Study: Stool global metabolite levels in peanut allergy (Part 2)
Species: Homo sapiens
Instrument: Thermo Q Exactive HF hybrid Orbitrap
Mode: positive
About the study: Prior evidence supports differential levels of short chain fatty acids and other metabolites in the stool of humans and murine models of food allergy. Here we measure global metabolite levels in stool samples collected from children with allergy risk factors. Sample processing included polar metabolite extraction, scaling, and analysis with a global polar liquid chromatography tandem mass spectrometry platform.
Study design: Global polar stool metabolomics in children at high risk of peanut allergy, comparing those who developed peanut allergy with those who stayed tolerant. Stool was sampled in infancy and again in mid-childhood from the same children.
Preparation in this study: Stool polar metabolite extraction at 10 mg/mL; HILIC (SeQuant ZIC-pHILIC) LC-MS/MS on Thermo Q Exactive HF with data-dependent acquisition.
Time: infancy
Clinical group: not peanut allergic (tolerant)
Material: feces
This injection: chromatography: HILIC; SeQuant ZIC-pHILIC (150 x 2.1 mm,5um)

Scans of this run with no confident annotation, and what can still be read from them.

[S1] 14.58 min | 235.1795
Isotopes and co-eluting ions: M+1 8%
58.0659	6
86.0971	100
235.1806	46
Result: Peaks explained: 86.0971 C5H12N+, 58.0659 C3H8N+. Ion C14H23N2O+, likely [M+H]+ of C14H22N2O; structure open.

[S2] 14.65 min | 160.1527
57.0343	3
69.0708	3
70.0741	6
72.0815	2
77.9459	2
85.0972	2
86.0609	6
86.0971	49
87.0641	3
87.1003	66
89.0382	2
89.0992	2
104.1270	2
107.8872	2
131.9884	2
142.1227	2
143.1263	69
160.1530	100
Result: Neutral losses: NH3 to 143.1263. Composition C8H19N2O+; not identified further. What was isolated is the M+1 isotope of that ion.

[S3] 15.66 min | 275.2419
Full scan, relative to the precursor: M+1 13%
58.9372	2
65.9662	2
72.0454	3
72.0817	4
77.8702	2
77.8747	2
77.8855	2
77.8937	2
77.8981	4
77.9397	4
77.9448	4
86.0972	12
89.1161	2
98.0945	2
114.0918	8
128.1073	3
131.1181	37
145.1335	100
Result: No confident formula. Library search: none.
